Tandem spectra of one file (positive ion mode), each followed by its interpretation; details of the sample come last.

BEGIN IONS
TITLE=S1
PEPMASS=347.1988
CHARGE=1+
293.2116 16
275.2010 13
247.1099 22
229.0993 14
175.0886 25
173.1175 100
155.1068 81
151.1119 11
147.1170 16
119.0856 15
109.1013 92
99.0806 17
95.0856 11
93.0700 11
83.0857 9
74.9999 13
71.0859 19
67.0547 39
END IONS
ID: Best ion formula, uncertain: C18H32ClO4+. This ion alone may not settle the call. Confidence 0.72. Retention 11.3 min.
Peak assignments: m/z 293.2116 C18H29O3+; m/z 275.2010 C18H27O2+; m/z 247.1099 C12H20ClO3+; m/z 229.0993 C12H18ClO2+; m/z 175.0886 C9H16ClO+; m/z 173.1175 C9H17O3+; m/z 155.1068 C9H15O2+; m/z 151.1119 C10H15O+; m/z 147.1170 C11H15+; m/z 119.0856 C9H11+; m/z 109.1013 C8H13+; m/z 99.0806 C6H11O+; m/z 95.0856 C7H11+; m/z 93.0700 C7H9+; m/z 83.0857 C6H11+; m/z 74.9999 C3H4Cl+; m/z 71.0859 C5H11+; m/z 67.0547 C5H7+

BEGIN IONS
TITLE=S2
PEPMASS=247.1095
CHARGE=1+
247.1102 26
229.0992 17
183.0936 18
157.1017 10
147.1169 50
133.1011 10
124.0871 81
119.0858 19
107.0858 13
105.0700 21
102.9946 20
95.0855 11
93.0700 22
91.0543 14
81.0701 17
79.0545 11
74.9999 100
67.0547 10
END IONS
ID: Best ion formula, uncertain: C12H20ClO3+. Confidence 0.54. Retention 11.3 min.
Peak assignments: m/z 247.1102 C12H20ClO3+ precursor; m/z 229.0992 C12H18ClO2+; m/z 183.0936 C11H16Cl+; m/z 157.1017 C12H13+; m/z 147.1169 C11H15+; m/z 133.1011 C10H13+; m/z 119.0858 C9H11+; m/z 107.0858 C8H11+; m/z 105.0700 C8H9+; m/z 102.9946 C4H4ClO+; m/z 95.0855 C7H11+; m/z 93.0700 C7H9+; m/z 91.0543 C7H7+; m/z 81.0701 C6H9+; m/z 79.0545 C6H7+; m/z 74.9999 C3H4Cl+; m/z 67.0547 C5H7+

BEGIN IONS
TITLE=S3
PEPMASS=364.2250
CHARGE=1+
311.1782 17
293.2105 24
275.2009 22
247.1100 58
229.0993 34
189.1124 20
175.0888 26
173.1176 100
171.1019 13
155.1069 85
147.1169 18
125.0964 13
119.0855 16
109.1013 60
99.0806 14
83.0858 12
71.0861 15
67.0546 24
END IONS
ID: Best ion formula, uncertain: C18H35ClNO4+. Confidence 0.74. Retention 11.3 min.
Peak assignments: m/z 311.1782 C18H28ClO2+; m/z 247.1100 C12H20ClO3+; m/z 189.1124 C9H17O4+; m/z 175.0888 C9H16ClO+; m/z 173.1176 C9H17O3+; m/z 171.1019 C9H15O3+; m/z 155.1069 C9H15O2+; m/z 147.1169 C11H15+; m/z 125.0964 C8H13O+; m/z 119.0855 C9H11+; m/z 109.1013 C8H13+; m/z 99.0806 C6H11O+; m/z 83.0858 C6H11+; m/z 71.0861 C5H11+; m/z 67.0546 C5H7+

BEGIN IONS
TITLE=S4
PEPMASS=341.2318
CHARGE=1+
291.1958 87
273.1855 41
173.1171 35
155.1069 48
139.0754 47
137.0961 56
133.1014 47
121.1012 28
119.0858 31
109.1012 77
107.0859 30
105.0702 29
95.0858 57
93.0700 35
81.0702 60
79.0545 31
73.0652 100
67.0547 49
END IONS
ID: Best ion formula, uncertain: C19H33O5+. This ion alone may not settle the call. Confidence 0.56. Retention 11.4 min.
Peak assignments: m/z 291.1958 C18H27O3+; m/z 273.1855 C18H25O2+; m/z 173.1171 C9H17O3+; m/z 155.1069 C9H15O2+; m/z 139.0754 C8H11O2+; m/z 137.0961 C9H13O+; m/z 133.1014 C10H13+; m/z 121.1012 C9H13+; m/z 119.0858 C9H11+; m/z 109.1012 C8H13+; m/z 107.0859 C8H11+; m/z 105.0702 C8H9+; m/z 95.0858 C7H11+; m/z 93.0700 C7H9+; m/z 81.0702 C6H9+; m/z 79.0545 C6H7+; m/z 73.0652 C4H9O+; m/z 67.0547 C5H7+

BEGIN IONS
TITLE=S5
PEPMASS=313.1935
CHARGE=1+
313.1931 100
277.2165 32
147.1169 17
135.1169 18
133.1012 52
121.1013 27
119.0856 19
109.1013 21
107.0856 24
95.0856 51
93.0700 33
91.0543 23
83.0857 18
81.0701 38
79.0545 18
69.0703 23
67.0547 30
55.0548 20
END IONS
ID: Precursor loses HCl to 277.2165. Small ions: 147.1169 C11H15+, 135.1169 C10H15+, 133.1012 C10H13+, 121.1013 C9H13+, 119.0856 C9H11+, 109.1013 C8H13+, 107.0856 C8H11+, 95.0856 C7H11+, 93.0700 C7H9+, 91.0543 C7H7+, 83.0857 C6H11+, 81.0701 C6H9+, 79.0545 C6H7+, 69.0703 C5H9+, 67.0547 C5H7+, 55.0548 C4H7+. Commonly read as 91.0543 (benzyl or tropylium), though other structures fit. Candidate ion formulas, none certain: C17H30O3P+ 0.11. Retention 11.4 min.

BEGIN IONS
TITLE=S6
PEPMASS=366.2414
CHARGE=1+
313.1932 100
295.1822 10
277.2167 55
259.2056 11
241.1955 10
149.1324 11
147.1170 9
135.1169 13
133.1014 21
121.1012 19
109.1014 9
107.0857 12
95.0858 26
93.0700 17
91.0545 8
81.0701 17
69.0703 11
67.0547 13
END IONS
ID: Best ion formula, uncertain: C18H37ClNO4+. Confidence 0.74. Retention 11.4 min.
Peak assignments: m/z 313.1932 C18H30ClO2+; m/z 295.1822 C18H28ClO+; m/z 149.1324 C11H17+; m/z 147.1170 C11H15+; m/z 135.1169 C10H15+; m/z 133.1014 C10H13+; m/z 121.1012 C9H13+; m/z 109.1014 C8H13+; m/z 107.0857 C8H11+; m/z 95.0858 C7H11+; m/z 93.0700 C7H9+; m/z 91.0545 C7H7+; m/z 81.0701 C6H9+; m/z 69.0703 C5H9+; m/z 67.0547 C5H7+

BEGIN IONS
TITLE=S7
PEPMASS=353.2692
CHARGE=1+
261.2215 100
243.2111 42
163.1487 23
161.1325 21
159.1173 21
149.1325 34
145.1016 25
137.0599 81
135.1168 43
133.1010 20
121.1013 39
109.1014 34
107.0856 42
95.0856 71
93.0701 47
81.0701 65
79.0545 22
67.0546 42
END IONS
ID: Tentatively the lipid MG 18:3 (C21H36O4, [M+H]+). Confidence 0.57. Retention 11.4 min.
Peak assignments: m/z 261.2215 C18H29O+; m/z 243.2111 C18H27+; m/z 163.1487 C12H19+; m/z 161.1325 C12H17+; m/z 159.1173 C12H15+; m/z 149.1325 C11H17+; m/z 145.1016 C11H13+; m/z 137.0599 C8H9O2+; m/z 135.1168 C10H15+; m/z 133.1010 C10H13+; m/z 121.1013 C9H13+; m/z 109.1014 C8H13+; m/z 107.0856 C8H11+; m/z 95.0856 C7H11+; m/z 93.0701 C7H9+; m/z 81.0701 C6H9+; m/z 79.0545 C6H7+; m/z 67.0546 C5H7+

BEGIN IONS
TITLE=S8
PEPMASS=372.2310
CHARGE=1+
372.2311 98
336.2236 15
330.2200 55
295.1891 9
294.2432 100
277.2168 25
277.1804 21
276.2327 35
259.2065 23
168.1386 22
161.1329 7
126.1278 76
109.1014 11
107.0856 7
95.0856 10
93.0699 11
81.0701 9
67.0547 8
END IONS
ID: Precursor loses C2H2O to 330.2200. Small ions: 168.1386 C10H18NO+, 161.1329 C12H17+, 126.1278 C8H16N+, 109.1014 C8H13+, 107.0856 C8H11+, 95.0856 C7H11+, 93.0699 C7H9+, 81.0701 C6H9+, 67.0547 C5H7+. Retention 11.4 min.

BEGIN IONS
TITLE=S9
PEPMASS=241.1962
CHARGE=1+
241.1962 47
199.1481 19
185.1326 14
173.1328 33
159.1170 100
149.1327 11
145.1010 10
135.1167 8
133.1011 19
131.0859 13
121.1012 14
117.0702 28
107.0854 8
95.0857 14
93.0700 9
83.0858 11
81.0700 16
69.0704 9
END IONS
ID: Best ion formula, uncertain: C18H25+. Confidence 0.85. Retention 11.5 min.
Peak assignments: m/z 241.1962 C18H25+ precursor; m/z 199.1481 C15H19+; m/z 185.1326 C14H17+; m/z 173.1328 C13H17+; m/z 159.1170 C12H15+; m/z 149.1327 C11H17+; m/z 145.1010 C11H13+; m/z 135.1167 C10H15+; m/z 133.1011 C10H13+; m/z 131.0859 C10H11+; m/z 121.1012 C9H13+; m/z 117.0702 C9H9+; m/z 107.0854 C8H11+; m/z 95.0857 C7H11+; m/z 93.0700 C7H9+; m/z 83.0858 C6H11+; m/z 81.0700 C6H9+; m/z 69.0704 C5H9+

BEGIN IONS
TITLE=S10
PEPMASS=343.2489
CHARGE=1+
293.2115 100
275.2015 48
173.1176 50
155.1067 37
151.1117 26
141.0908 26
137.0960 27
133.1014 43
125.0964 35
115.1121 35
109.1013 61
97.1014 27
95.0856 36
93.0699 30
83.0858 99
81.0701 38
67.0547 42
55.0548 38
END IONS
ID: Small ions: 173.1176 C9H17O3+, 155.1067 C9H15O2+, 151.1117 C10H15O+, 141.0908 C8H13O2+, 137.0960 C9H13O+, 133.1014 C10H13+, 125.0964 C8H13O+, 115.1121 C7H15O+, 109.1013 C8H13+, 97.1014 C7H13+, 95.0856 C7H11+, 93.0699 C7H9+, 83.0858 C6H11+, 81.0701 C6H9+, 67.0547 C5H7+, 55.0548 C4H7+. Retention 11.6 min.

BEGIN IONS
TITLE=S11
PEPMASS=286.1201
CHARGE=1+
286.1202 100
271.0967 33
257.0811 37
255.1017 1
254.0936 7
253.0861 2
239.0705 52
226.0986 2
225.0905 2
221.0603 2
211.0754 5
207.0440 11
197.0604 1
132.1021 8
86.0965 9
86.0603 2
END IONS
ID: Precursor loses CH4O to 254.0936. Small ions: 132.1021 C6H14NO2+, 86.0965 C5H12N+. Commonly read as 86.0965 (leucine or isoleucine immonium), though other structures fit. Candidate ion formulas, none certain: C13H21NO4P+ 0.45. Retention 11.6 min.

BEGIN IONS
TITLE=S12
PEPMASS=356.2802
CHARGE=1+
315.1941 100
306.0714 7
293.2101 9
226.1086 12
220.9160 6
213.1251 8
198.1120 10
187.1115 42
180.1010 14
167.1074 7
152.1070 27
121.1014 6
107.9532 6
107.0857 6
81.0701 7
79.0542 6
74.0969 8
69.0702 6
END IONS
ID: Composition C20H38NO4+; not identified further. This scan alone may not settle the call. Some main peaks are unassigned, so the spectrum may be mixed. Retention 11.6 min.

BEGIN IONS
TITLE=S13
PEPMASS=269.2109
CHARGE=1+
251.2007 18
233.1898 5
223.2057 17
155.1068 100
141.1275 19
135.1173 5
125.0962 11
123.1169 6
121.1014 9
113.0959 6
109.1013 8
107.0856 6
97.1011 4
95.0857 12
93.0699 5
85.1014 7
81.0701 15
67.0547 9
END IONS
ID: Tentatively the lipid FA 16:2;O (C16H28O3, [M+H]+). Confidence 0.55. Retention 11.6 min.
Peak assignments: m/z 251.2007 C16H27O2+; m/z 233.1898 C16H25O+; m/z 223.2057 C15H27O+; m/z 155.1068 C9H15O2+; m/z 141.1275 C9H17O+; m/z 135.1173 C10H15+; m/z 125.0962 C8H13O+; m/z 123.1169 C9H15+; m/z 121.1014 C9H13+; m/z 113.0959 C7H13O+; m/z 109.1013 C8H13+; m/z 107.0856 C8H11+; m/z 97.1011 C7H13+; m/z 95.0857 C7H11+; m/z 93.0699 C7H9+; m/z 85.1014 C6H13+; m/z 81.0701 C6H9+; m/z 67.0547 C5H7+

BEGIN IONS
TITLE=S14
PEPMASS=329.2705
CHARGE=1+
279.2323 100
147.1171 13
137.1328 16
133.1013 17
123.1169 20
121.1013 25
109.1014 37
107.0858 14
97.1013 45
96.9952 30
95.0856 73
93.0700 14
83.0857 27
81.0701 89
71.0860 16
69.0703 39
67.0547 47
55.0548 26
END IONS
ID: Likely formula C19H36O4 ([M+H]+, ion C19H37O4+). Confidence 0.85. Retention 11.7 min.
Peak assignments: m/z 279.2323 C18H31O2+; m/z 147.1171 C11H15+; m/z 137.1328 C10H17+; m/z 133.1013 C10H13+; m/z 123.1169 C9H15+; m/z 121.1013 C9H13+; m/z 109.1014 C8H13+; m/z 107.0858 C8H11+; m/z 97.1013 C7H13+; m/z 95.0856 C7H11+; m/z 93.0700 C7H9+; m/z 83.0857 C6H11+; m/z 81.0701 C6H9+; m/z 71.0860 C5H11+; m/z 69.0703 C5H9+; m/z 67.0547 C5H7+; m/z 55.0548 C4H7+

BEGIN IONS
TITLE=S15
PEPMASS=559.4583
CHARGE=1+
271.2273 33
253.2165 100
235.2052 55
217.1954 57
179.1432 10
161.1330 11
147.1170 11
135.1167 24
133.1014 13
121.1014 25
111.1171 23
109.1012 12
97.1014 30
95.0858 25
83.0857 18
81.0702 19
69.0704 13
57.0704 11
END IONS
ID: Best ion formula, uncertain: C32H63O7+. Confidence 0.53. Retention 11.8 min.
Structure candidates for C32H62O7 [M+H]+, most likely first: O=C(O)CCCCCCCCC(O)CCCCCCOC(=O)CCCCCCCCC(O)CCCCCCO (7%); O=C(O)CCCCCCCCC(CCCCCCO)OC(=O)CCCCCCCCC(O)CCCCCCO (6%); other (87%)
Peak assignments: m/z 271.2273 C16H31O3+; m/z 253.2165 C16H29O2+; m/z 235.2052 C16H27O+; m/z 217.1954 C16H25+; m/z 179.1432 C12H19O+; m/z 161.1330 C12H17+; m/z 147.1170 C11H15+; m/z 135.1167 C10H15+; m/z 133.1014 C10H13+; m/z 121.1014 C9H13+; m/z 111.1171 C8H15+; m/z 109.1012 C8H13+; m/z 97.1014 C7H13+; m/z 95.0858 C7H11+; m/z 83.0857 C6H11+; m/z 81.0702 C6H9+; m/z 69.0704 C5H9+; m/z 57.0704 C4H9+

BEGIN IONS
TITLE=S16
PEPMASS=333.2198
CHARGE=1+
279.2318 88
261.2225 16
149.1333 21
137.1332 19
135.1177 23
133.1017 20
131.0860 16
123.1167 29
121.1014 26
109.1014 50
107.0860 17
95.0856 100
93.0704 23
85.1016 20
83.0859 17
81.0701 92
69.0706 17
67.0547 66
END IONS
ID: Small ions: 137.1332 C10H17+, 133.1017 C10H13+, 131.0860 C10H11+, 123.1167 C9H15+, 121.1014 C9H13+, 109.1014 C8H13+, 107.0860 C8H11+, 95.0856 C7H11+, 93.0704 C7H9+, 85.1016 C6H13+, 83.0859 C6H11+, 81.0701 C6H9+, 67.0547 C5H7+. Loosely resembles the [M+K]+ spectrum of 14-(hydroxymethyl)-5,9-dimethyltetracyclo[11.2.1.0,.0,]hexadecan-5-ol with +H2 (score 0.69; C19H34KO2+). Retention 11.9 min.

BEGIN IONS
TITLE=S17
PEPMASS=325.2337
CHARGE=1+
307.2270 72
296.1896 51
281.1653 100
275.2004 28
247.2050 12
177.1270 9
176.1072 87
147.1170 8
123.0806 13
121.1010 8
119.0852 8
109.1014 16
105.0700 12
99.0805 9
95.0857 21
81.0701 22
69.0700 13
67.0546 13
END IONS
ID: Small ions: 123.0806 C8H11O+, 121.1010 C9H13+, 119.0852 C9H11+, 109.1014 C8H13+, 105.0700 C8H9+, 99.0805 C6H11O+, 95.0857 C7H11+, 81.0701 C6H9+, 69.0700 C5H9+, 67.0546 C5H7+. Retention 11.9 min.

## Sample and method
Source given for the study: 818|Bacteroides thetaiotaomicron
Mass spectrometer: Q Exactive
Preparation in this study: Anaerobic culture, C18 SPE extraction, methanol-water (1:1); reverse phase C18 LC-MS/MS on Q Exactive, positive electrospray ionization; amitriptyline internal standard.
Time: 0 h
Medium: PSB
Treatment: Pickles extract
Extract: C18 SPE, methanol-water (1:1)
Method: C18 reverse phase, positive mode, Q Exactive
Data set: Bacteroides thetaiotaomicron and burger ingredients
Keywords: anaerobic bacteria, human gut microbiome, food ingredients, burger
